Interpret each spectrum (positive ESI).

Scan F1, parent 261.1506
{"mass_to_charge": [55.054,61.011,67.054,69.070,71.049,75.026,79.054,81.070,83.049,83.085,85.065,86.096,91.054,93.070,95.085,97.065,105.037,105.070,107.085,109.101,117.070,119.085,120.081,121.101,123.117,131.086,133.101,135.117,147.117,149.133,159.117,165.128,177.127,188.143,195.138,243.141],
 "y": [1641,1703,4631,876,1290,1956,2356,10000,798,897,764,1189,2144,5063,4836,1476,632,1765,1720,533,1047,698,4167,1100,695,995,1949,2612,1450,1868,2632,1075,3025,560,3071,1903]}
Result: Low-mass fragments fit 165.128 C11H17O+, 123.117 C9H15+, 109.101 C8H13+, 97.065 C6H9O+, 95.085 C7H11+, 85.065 C5H9O+, 83.085 C6H11+, 83.049 C5H7O+, 81.070 C6H9+, 71.049 C4H7O+, 69.070 C5H9+, 67.054 C5H7+, 55.054 C4H7+. Retention time: 301 s.

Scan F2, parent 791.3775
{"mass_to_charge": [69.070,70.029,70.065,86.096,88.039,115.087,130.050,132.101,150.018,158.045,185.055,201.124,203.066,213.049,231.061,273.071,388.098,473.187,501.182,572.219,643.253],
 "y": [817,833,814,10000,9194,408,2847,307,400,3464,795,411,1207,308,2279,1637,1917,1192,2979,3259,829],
 "ion": ["C5H9+","C3H4NO+","C4H8N+","C5H12N+","C3H6NO2+","C5H11N2O+","C5H8NO3+","","","C6H8NO4+","C7H9N2O4+","C9H17N2O3+","C7H11N2O5+","","C8H11N2O6+","C10H13N2O7+","","","","C23H34N5O12+","C21H39N8O15+"]}
Result: Tentative composition C32H55N8O15+. (p = 0.65). Retention time: 270 s.

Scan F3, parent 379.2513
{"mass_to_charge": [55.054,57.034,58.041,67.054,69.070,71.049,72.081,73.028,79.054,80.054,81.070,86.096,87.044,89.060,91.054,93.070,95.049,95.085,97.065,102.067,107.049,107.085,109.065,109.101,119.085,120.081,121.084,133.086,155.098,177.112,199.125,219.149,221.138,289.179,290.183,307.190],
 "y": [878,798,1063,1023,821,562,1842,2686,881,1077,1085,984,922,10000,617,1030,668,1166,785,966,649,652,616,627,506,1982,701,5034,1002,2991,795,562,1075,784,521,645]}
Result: Low-mass fragments fit 133.086 C6H13O3+, 120.081 C8H10N+, 119.085 C9H11+, 109.101 C8H13+, 109.065 C7H9O+, 107.085 C8H11+, 107.049 C7H7O+, 97.065 C6H9O+, 95.085 C7H11+, 95.049 C6H7O+, 93.070 C7H9+, 91.054 C7H7+, 89.060 C4H9O2+, 87.044 C4H7O2+, 86.096 C5H12N+, 81.070 C6H9+, 79.054 C6H7+, 73.028 C3H5O2+, 72.081 C4H10N+, 71.049 C4H7O+, 69.070 C5H9+, 67.054 C5H7+, 57.034 C3H5O+, 55.054 C4H7+. Commonly read as 133.086 (polyethylene glycol unit), 120.081 (phenylalanine immonium), 89.060 (polyethylene glycol unit), though other structures fit. Retention time: 274 s.

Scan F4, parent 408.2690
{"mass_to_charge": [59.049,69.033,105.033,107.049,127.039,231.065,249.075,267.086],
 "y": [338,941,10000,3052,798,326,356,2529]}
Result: Low-mass fragments fit 127.039 C6H7O3+, 107.049 C7H7O+, 69.033 C4H5O+. Retention time: 295 s.

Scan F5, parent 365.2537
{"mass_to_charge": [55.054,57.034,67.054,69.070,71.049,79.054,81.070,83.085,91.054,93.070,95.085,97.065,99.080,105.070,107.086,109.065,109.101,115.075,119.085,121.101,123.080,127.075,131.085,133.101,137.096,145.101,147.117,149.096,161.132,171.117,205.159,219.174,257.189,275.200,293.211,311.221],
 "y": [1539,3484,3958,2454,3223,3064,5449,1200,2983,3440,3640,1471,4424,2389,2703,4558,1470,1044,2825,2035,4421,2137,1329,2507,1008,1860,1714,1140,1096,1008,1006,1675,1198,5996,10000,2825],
 "ion": ["C4H7+","C3H5O+","C5H7+","C5H9+","C4H7O+","C6H7+","C6H9+","C6H11+","C7H7+","C7H9+","C7H11+","C6H9O+","C6H11O+","C8H9+","C8H11+","C7H9O+","C8H13+","C6H11O2+","C9H11+","C9H13+","C8H11O+","C7H11O2+","C10H11+","C10H13+","C9H13O+","C11H13+","C11H15+","C10H13O+","C12H17+","C13H15+","","C15H23O+","","C18H27O2+ loss of H10O5","C18H29O3+ loss of H8O4","C18H31O4+ loss of 3 H2O"]}
Result: Likely formula C18H36O7 ([M+H]+, ion C18H37O7+). (p = 0.74). Retention time: 272 s.

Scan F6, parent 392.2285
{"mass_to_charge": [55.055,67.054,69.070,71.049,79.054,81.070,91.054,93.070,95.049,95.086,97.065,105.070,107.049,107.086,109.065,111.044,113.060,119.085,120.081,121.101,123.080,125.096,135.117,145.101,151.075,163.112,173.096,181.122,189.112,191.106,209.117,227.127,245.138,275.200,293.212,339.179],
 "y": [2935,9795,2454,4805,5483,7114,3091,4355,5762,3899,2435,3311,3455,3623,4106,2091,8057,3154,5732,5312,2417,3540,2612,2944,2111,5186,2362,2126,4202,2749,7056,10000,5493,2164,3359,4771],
 "ion": ["C4H7+","C5H7+","C5H9+","C4H7O+","C6H7+","C6H9+","C7H7+","C7H9+","C6H7O+","C7H11+","C6H9O+","C8H9+","C7H7O+","C8H11+","C7H9O+","C6H7O2+","C6H9O2+","C9H11+","","C9H13+","C8H11O+","C8H13O+","C10H15+","C11H13+","C9H11O2+","C11H15O+","C12H13O+","C11H17O2+","C9H17O4+","C12H15O2+","C12H17O3+","C12H19O4+","C12H21O5+","","","C18H27O6+ loss of 2 H2O + NH3"]}
Result: Tentative composition C18H34NO8+. (p = 0.65). Retention time: 303 s.

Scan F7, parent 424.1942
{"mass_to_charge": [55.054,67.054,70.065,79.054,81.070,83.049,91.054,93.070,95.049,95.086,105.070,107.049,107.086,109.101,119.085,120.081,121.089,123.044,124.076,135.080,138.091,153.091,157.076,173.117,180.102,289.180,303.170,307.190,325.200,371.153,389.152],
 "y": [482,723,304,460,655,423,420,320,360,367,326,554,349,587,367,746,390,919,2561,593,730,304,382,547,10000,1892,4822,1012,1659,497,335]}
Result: Low-mass fragments fit 173.117 C9H17O3+, 138.091 C8H12NO+, 124.076 C7H10NO+, 123.044 C7H7O2+, 120.081 C8H10N+, 109.101 C8H13+, 107.049 C7H7O+, 81.070 C6H9+, 67.054 C5H7+. Retention time: 270 s.

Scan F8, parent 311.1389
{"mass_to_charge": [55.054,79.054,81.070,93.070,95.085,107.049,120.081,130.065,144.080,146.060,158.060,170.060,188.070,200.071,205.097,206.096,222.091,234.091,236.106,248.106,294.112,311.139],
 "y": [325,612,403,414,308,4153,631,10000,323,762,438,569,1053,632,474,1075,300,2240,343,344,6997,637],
 "ion": ["","C6H7+","C6H9+","C7H9+","","C7H7O+","C8H10N+","C9H8N+","","C9H8NO+","C10H8NO+","C11H8NO+","C11H10NO2+","C12H10NO2+","C11H13N2O2+","C15H12N+","","C16H12NO+ loss of C2H7NO2","","","C18H16NO3+ loss of NH3","C18H19N2O3+ precursor"]}
Result: Tentatively O=C(O)C(Cc1c[nH]c2ccccc12)NCc1ccc(O)cc1 or a related isomer (C18H18N2O3, [M+H]+). (p = 0.51). Retention time: 264 s.
Candidates for C18H18N2O3 [M+H]+, with the chance of each: O=C(O)C(Cc1c[nH]c2ccccc12)NCc1ccc(O)cc1: 28% | O=C(O)C(Cc1c[nH]c2ccccc12)NCC=Cc1ccco1: 5% | O=C(O)C(Cc1c[nH]c2ccccc12)NCc1ccccc1O: 4% | not listed: 63%

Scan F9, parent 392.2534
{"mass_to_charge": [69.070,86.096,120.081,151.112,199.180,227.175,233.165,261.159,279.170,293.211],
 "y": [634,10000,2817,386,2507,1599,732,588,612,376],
 "ion": ["C5H9+","C5H12N+","C8H10N+","","C11H23N2O+","C12H23N2O2+","C14H21N2O+","C15H21N2O2+","C15H23N2O3+",""]}
Result: Tentatively Leu-Leu-Phe, CC(C)CC(N)C(=O)NC(CC(C)C)C(=O)NC(Cc1ccccc1)C(=O)O or a related isomer (C21H33N3O4, [M+H]+). (p = 0.52). Retention time: 277 s.
Candidates for C21H33N3O4 [M+H]+, with the chance of each: Leu-Leu-Phe, CC(C)CC(N)C(=O)NC(CC(C)C)C(=O)NC(Cc1ccccc1)C(=O)O: 21% | Ile-Leu-Phe, CCC(C)C(N)C(=O)NC(CC(C)C)C(=O)NC(Cc1ccccc1)C(=O)O: 5% | Leu-Ile-Phe, CCC(C)C(NC(=O)C(N)CC(C)C)C(=O)NC(Cc1ccccc1)C(=O)O: 5% | Ile-Ile-Phe, CCC(C)C(N)C(=O)NC(C(=O)NC(Cc1ccccc1)C(=O)O)C(C)CC: 4% | not listed: 65%

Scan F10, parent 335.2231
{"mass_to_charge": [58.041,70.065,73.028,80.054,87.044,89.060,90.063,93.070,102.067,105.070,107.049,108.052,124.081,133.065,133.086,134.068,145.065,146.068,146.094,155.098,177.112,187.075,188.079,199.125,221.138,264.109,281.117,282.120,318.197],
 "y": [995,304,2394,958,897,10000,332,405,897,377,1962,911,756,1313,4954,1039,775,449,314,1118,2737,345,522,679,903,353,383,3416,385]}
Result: Low-mass fragments fit 133.086 C6H13O3+, 107.049 C7H7O+, 89.060 C4H9O2+, 87.044 C4H7O2+, 73.028 C3H5O2+. Commonly read as 133.086 (polyethylene glycol unit), 89.060 (polyethylene glycol unit), though other structures fit. Retention time: 267 s.

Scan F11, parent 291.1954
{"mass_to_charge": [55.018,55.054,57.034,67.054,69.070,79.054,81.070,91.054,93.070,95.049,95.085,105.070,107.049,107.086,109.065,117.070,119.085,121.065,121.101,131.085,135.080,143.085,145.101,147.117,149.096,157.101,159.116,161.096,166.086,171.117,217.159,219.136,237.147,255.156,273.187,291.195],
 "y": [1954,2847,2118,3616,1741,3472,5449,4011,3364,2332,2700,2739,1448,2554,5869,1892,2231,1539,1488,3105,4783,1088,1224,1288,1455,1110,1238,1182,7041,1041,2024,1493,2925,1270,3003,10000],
 "ion": ["C3H3O+","C4H7+","C3H5O+","C5H7+","C5H9+","C6H7+","C6H9+","C7H7+","C7H9+","C6H7O+","C7H11+","C8H9+","C7H7O+","C8H11+","C7H9O+","C9H9+","C9H11+","C8H9O+","C9H13+","C10H11+","C9H11O+","C11H11+","C11H13+","C11H15+","C10H13O+","C12H13+","C12H15+","C11H13O+","","C13H15+","C15H21O+ loss of C3H6O2","","","","","C18H27O3+ precursor"]}
Result: Ion formula C18H27O3+; adduct and structure open. (p = 1.00). Retention time: 264 s.

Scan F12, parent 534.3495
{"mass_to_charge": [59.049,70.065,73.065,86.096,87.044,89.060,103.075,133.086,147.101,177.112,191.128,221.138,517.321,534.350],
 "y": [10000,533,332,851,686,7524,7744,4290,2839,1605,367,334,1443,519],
 "ion": ["C3H7O+","","","","C4H7O2+","C4H9O2+","C5H11O2+ (piece *CCOCCOC)","C6H13O3+","C7H15O3+ (piece *CCOCCOCCOC)","C8H17O4+","","","C23H49O12+ loss of NH3","C23H52NO12+ precursor"]}
Result: Likely COCCOCCOCCOCCOCCOCCOCCOCCOCCOCCOCCO (C23H48O12, [M+NH4]+). (p = 0.72). Retention time: 272 s.
Candidates for C23H48O12 [M+NH4]+, with the chance of each: COCCOCCOCCOCCOCCOCCOCCOCCOCCOCCOCCO: 72% | not listed: 28%

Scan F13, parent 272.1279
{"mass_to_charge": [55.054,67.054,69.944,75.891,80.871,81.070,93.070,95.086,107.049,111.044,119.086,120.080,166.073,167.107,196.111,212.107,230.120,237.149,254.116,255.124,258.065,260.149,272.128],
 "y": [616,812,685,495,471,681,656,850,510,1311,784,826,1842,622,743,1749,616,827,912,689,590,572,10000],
 "ion": ["C4H7+","C5H7+","","","","C6H9+","C7H9+","C7H11+","C7H7O+","C6H7O2+","C9H11+","C8H10N+","","C10H15O2+","C14H14N+ loss of C2H4O3","C14H14NO+ loss of C2H4O2","","","C16H16NO2+ loss of H2O","","","","C16H18NO3+ precursor"]}
Result: Tentative composition C16H18NO3+. (p = 0.67). Retention time: 283 s.

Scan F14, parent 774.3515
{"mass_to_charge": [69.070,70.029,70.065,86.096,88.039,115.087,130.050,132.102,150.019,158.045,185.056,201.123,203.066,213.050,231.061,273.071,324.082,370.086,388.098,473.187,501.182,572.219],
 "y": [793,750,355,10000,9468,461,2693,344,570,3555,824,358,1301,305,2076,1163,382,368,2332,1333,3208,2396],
 "ion": ["C5H9+","C3H4NO+","","C5H12N+","C3H6NO2+","C5H11N2O+","C5H8NO3+","","C7H4NO3+","C6H8NO4+","C7H9N2O4+","","C7H11N2O5+","","C8H11N2O6+","","","","","","","C23H34N5O12+"]}
Result: Likely formula C32H51N7O15 ([M+H]+, ion C32H52N7O15+). (p = 0.87). Retention time: 271 s.

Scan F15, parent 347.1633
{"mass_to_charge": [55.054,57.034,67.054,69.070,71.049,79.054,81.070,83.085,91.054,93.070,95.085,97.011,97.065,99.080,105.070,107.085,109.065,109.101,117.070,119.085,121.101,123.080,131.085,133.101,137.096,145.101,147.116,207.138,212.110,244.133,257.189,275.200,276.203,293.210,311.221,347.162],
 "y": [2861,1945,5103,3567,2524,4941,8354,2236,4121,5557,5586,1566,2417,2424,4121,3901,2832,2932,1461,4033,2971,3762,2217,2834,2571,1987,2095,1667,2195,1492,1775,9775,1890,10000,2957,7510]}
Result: Low-mass fragments fit 147.116 C11H15+, 145.101 C11H13+, 137.096 C9H13O+, 133.101 C10H13+, 131.085 C10H11+, 123.080 C8H11O+, 121.101 C9H13+, 119.085 C9H11+, 117.070 C9H9+, 109.101 C8H13+, 109.065 C7H9O+, 107.085 C8H11+, 105.070 C8H9+, 99.080 C6H11O+, 97.065 C6H9O+, 95.085 C7H11+, 93.070 C7H9+, 91.054 C7H7+, 83.085 C6H11+, 81.070 C6H9+, 79.054 C6H7+, 71.049 C4H7O+, 69.070 C5H9+, 67.054 C5H7+, 57.034 C3H5O+, 55.054 C4H7+. Commonly read as 91.054 (benzyl or tropylium), though other structures fit. Retention time: 308 s.

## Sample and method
Organism or sample type: Mus musculus
Instrument: Q Exactive
Title: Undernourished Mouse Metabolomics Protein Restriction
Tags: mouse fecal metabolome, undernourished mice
